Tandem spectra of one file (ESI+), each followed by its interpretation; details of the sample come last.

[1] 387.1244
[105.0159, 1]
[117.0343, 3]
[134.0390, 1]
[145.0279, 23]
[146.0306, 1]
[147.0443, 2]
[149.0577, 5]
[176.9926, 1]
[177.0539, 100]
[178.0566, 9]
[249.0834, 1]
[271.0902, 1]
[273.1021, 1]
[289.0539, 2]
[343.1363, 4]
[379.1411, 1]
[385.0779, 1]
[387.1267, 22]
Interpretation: Ion formula probably C15H24NaO10+. This ion alone may not settle the call. (p = 0.53). Eluted at 1.4 min.
Peak formulas, by exact mass: m/z 145.0279 C9H5O2+; m/z 149.0577 C7H10NaO2+; m/z 177.0539 C10H9O3+; m/z 343.1363 C14H24NaO8+; m/z 387.1267 C15H24NaO10+ precursor

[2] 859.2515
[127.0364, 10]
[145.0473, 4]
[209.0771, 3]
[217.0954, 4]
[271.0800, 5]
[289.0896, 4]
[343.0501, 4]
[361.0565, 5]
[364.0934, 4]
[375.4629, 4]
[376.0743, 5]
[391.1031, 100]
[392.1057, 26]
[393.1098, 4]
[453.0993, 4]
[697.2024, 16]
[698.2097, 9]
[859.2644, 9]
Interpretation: Likely formula C37H46O23 ([M+H]+, ion C37H47O23+). (p = 0.87). Eluted at 3.3 min.
Peak formulas, by exact mass: m/z 271.0800 C12H15O7+; m/z 289.0896 C12H17O8+; m/z 343.0501 C10H15O13+; m/z 361.0565 C17H13O9+; m/z 391.1031 C19H19O9+

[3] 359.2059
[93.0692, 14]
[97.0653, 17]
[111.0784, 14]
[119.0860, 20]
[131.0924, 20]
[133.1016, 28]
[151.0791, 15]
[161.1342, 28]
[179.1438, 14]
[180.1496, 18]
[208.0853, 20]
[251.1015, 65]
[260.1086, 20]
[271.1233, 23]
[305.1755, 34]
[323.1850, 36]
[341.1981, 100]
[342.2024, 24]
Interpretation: Precursor loses 2 H2O to 323.1850, 3 H2O to 305.1755, C6H12O6 to 179.1438. By mass alone: 133.1016 C10H13+, 119.0860 C9H11+. No formula scored well. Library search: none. Eluted at 4.4 min.

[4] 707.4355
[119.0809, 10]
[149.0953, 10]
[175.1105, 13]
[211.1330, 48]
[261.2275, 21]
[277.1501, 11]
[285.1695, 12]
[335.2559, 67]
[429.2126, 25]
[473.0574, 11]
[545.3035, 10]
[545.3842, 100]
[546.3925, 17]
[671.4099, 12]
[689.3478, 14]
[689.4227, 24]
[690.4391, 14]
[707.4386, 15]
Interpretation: Precursor loses H2O to 689.4227, 2 H2O to 671.4099, C6H10O5 to 545.3842. No formula scored well. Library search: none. Eluted at 8.1 min.

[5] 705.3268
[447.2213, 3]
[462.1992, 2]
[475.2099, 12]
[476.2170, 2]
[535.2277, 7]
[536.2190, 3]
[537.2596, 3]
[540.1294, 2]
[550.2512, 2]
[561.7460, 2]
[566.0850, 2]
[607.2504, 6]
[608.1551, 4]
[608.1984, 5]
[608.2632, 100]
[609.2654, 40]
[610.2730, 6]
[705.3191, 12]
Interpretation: Formula candidates: C40H49O11+, score 0.18. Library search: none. Eluted at 8.8 min.

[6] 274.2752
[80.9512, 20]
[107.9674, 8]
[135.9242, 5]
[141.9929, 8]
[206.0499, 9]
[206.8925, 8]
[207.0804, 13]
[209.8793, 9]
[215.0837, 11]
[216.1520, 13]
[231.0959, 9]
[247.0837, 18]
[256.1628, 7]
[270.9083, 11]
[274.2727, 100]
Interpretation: Ion formula probably C16H36NO2+. This scan alone may not settle the call. Eluted at 12.7 min.

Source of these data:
Source: Citrus sinensis
MS platform: maXis 4G
Preparation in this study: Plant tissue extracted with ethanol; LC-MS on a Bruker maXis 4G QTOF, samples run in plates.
Sample: hlb disease rating: 5; genotype: rootstock: Swingle; health: Sick; material: Leaf; strain: Valencia
Title: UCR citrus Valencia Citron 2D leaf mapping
